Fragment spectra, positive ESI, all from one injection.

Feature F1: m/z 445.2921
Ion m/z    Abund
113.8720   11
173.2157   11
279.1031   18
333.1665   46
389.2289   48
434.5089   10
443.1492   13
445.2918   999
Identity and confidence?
Ion C25H42NaO5+, likely [M+Na]+ of C25H42O5; structure open. This ion alone may not settle the call. Estimated probability 0.80. Retention time: 505 s.
Assigned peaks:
333.1665 C17H26NaO5+
389.2289 C21H34NaO5+ (loss of C4H8)
445.2918 C25H42NaO5+ (precursor)

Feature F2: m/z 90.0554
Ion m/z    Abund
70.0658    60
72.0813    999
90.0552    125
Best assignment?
The ion is C3H8NO2+. Some main peaks are unassigned, so the spectrum may be mixed. Retention time: 506 s.

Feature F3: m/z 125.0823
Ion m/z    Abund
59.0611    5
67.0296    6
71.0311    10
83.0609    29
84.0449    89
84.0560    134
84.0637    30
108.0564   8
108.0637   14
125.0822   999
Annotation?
Small ions: 84.0449 C4H6NO+, 83.0609 C4H7N2+. Possible markers: 84.0449 (glutamate or glutamine fragment). No formula scored well. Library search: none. Retention time: 507 s.

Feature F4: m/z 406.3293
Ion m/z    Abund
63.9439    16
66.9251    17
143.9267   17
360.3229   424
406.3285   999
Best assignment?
Best ion formula, uncertain: C23H45NNaO3+. This scan alone may not settle the call. Estimated probability 0.70. Retention time: 508 s.
Assigned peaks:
360.3229 C22H43NNaO+ (loss of CH2O2)
406.3285 C23H45NNaO3+ (precursor)

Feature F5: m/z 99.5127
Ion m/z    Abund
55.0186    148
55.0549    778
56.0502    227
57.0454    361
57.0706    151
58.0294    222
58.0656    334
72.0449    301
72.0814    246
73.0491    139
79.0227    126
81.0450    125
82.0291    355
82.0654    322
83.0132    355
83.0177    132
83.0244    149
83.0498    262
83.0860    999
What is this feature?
No formula scored well. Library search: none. Retention time: 508 s.

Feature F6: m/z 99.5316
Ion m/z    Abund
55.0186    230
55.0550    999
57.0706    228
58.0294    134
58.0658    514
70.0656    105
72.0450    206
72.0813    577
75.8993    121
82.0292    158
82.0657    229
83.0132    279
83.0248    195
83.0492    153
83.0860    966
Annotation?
No formula scored well. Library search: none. Retention time: 508 s.

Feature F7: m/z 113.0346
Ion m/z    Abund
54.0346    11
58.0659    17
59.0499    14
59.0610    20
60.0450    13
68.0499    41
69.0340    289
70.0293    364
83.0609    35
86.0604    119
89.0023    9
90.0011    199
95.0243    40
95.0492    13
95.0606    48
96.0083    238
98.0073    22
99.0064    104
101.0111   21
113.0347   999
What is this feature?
Tentatively Uracil, O=c1cc[nH]c(=O)[nH]1 (C4H4N2O2, [M+H]+). Retention time: 509 s.

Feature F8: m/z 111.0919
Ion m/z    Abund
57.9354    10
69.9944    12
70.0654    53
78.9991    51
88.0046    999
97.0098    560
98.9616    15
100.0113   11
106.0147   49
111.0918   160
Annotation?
Best ion formula, uncertain: C6H11N2+. The call may need more than this one scan. Some main peaks are unassigned, so the spectrum may be mixed. Retention time: 510 s.

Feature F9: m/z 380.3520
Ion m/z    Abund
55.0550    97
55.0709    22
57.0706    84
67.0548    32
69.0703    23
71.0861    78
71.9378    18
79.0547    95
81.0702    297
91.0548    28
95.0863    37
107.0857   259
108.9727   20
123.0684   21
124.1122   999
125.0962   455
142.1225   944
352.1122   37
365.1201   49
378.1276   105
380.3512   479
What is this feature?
Ion C24H46NO2+, likely [M+H]+ of C24H45NO2; structure open. Estimated probability 0.82. Retention time: 512 s.
Assigned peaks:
55.0550 C4H7+
57.0706 C4H9+
71.0861 C5H11+
79.0547 C6H7+
81.0702 C6H9+
107.0857 C8H11+
124.1122 C8H14N+
125.0962 C8H13O+
142.1225 C8H16NO+
380.3512 C24H46NO2+ (precursor)

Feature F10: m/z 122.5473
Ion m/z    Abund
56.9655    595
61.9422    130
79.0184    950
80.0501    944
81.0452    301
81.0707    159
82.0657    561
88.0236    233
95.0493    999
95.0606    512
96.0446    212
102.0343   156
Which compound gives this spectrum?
No formula scored well. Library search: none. Retention time: 513 s.

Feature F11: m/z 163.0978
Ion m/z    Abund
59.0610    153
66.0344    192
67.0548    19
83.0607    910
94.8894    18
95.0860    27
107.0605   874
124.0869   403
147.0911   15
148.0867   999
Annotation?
The ion is C8H11N4+. Estimated probability 0.96. Retention time: 515 s.
Assigned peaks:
59.0610 C2H7N2+
66.0344 C4H4N+ (loss of C4H7N3)
83.0607 C4H7N2+ (loss of C4H4N2)
107.0605 C6H7N2+ (loss of C2H4N2)
124.0869 C6H10N3+ (loss of C2HN)

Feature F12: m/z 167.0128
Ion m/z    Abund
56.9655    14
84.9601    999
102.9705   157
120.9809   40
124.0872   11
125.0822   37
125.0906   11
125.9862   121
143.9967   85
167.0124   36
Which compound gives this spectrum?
Reads as inorganic or metal-containing ion. Estimated probability 0.80. Retention time: 516 s.

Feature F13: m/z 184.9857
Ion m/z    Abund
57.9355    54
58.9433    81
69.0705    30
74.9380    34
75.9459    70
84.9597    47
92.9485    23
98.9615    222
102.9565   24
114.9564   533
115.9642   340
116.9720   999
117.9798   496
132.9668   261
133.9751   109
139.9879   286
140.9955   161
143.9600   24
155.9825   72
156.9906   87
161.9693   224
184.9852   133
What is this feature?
Reads as inorganic or metal-containing ion. Estimated probability 0.80. Retention time: 517 s.

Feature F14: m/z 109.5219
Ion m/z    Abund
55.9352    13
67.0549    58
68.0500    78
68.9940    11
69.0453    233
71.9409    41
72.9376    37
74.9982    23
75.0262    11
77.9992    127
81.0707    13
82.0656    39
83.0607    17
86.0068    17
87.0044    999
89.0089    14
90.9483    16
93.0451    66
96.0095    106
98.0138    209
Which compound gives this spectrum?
No formula scored well. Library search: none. Retention time: 518 s.

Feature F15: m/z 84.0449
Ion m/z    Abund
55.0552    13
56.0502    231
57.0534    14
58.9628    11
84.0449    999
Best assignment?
The ion is C4H6NO+. This scan alone may not settle the call. Estimated probability 0.98. Retention time: 518 s.
Assigned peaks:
56.0502 C3H6N+ (loss of CO)
84.0449 C4H6NO+ (precursor)

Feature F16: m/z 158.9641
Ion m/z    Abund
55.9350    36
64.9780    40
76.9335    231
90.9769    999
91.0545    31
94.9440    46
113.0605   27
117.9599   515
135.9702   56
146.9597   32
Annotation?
Reads as inorganic or metal-containing ion. Estimated probability 0.80. Retention time: 518 s.

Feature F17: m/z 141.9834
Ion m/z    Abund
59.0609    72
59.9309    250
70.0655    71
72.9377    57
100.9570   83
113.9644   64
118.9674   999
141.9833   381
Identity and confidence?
Reads as inorganic or metal-containing ion. This scan alone may not settle the call. Estimated probability 0.78. Retention time: 518 s.

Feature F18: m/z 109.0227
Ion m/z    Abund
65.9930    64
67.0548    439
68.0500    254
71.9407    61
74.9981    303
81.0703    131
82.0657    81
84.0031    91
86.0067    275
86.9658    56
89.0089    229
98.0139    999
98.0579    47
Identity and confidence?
No formula scored well. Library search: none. Retention time: 518 s.

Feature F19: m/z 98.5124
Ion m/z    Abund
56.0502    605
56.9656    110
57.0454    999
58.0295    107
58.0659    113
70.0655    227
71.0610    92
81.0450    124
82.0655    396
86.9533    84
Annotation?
No formula scored well. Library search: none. Retention time: 520 s.

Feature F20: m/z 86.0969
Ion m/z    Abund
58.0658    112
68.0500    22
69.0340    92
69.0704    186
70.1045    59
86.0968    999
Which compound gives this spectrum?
Ion C5H12N+, likely [M+H]+ of C5H11N; structure open. Estimated probability 0.89. Retention time: 521 s.
Assigned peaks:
58.0658 C3H8N+ (loss of C2H4)
69.0704 C5H9+ (loss of NH3)
86.0968 C5H12N+ (precursor)
Ranked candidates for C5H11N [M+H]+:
Piperidine, C1CCNCC1, p=40%
3-methylbutan-1-imine, CC(C)CC=N, p=10%
2-methylbutan-1-imine, CCC(C)C=N, p=4%
other, p=46%

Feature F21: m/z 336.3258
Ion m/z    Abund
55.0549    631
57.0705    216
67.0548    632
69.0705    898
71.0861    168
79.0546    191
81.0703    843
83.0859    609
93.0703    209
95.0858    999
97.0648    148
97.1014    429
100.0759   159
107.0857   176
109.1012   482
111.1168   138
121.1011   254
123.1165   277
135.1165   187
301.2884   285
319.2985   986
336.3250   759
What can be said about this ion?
Tentatively the lipid FA 22:2 amide (C22H41NO, [M+H]+). Estimated probability 0.53. Retention time: 521 s.
Assigned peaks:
55.0549 C4H7+
57.0705 C4H9+
67.0548 C5H7+
69.0705 C5H9+
71.0861 C5H11+
79.0546 C6H7+
81.0703 C6H9+
83.0859 C6H11+
93.0703 C7H9+
95.0858 C7H11+
97.0648 C6H9O+
97.1014 C7H13+
100.0759 C5H10NO+
107.0857 C8H11+
109.1012 C8H13+
111.1168 C8H15+
121.1011 C9H13+
123.1165 C9H15+
135.1165 C10H15+
301.2884 C22H37+ (loss of H2O + NH3)
336.3250 C22H42NO+ (precursor)

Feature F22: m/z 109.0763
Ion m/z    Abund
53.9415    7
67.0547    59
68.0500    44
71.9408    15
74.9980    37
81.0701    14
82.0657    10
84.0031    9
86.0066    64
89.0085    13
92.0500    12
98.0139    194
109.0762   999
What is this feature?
Ion C6H9N2+, likely [M+H]+ of C6H8N2; structure open. Retention time: 525 s.

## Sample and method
MS platform: Q Exactive Plus
Preparation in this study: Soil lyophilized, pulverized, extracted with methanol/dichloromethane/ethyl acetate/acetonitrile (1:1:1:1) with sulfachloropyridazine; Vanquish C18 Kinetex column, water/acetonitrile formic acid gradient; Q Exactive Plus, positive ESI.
Setting: city: Oklahoma City
Material: backyard soil
Extract: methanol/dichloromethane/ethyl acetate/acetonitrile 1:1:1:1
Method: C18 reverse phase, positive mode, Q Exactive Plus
State: OK
Title: Universtiy of Oklahoma USA soils 2019
Tags: soil, citizen science
MassIVE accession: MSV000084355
